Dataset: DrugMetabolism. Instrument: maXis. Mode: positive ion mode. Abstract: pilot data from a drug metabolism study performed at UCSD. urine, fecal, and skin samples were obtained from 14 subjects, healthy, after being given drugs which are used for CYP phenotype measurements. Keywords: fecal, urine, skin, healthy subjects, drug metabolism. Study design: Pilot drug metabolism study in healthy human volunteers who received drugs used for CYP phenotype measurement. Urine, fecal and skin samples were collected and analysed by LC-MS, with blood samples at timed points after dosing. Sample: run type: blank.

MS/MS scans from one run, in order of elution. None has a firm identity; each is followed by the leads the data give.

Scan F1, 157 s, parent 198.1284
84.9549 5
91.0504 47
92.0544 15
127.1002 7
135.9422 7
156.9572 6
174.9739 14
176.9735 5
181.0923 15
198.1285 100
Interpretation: Tentative composition C14H16N+. This scan alone may not settle the call.

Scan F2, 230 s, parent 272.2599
150.9403 10
162.9986 8
193.0034 9
205.0755 9
211.0882 10
220.9555 15
230.2483 13 C14H32NO+
254.2456 100 C16H32NO+
256.2696 18
268.9587 8
272.2592 65 C16H34NO2+ precursor
Interpretation: Tentative composition C16H34NO2+. Confidence 0.68.

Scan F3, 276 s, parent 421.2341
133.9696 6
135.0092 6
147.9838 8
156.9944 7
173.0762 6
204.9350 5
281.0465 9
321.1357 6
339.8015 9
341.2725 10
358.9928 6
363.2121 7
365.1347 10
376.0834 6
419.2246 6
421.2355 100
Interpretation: Tentative composition C18H39NaO7P+. This scan alone may not settle the call.
